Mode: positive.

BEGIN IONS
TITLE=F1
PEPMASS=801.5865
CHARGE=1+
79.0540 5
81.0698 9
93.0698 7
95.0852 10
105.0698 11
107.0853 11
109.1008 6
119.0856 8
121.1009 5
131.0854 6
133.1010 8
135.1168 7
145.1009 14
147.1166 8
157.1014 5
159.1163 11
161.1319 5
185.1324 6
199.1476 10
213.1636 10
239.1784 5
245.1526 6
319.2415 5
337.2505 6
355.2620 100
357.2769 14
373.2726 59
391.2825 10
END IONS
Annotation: Low-mass fragments fit 161.1319 C12H17+, 159.1163 C12H15+, 147.1166 C11H15+, 145.1009 C11H13+, 135.1168 C10H15+, 133.1010 C10H13+, 131.0854 C10H11+, 119.0856 C9H11+, 109.1008 C8H13+, 107.0853 C8H11+, 105.0698 C8H9+, 95.0852 C7H11+, 93.0698 C7H9+, 81.0698 C6H9+. tR 6.6 min.

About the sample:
Species: Mus musculus
Acquired on: Q Exactive
Preparation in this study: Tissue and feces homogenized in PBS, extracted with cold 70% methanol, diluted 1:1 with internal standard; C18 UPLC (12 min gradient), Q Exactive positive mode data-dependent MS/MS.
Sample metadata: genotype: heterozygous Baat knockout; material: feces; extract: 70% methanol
Title: BAAT knockout mouse metabolome
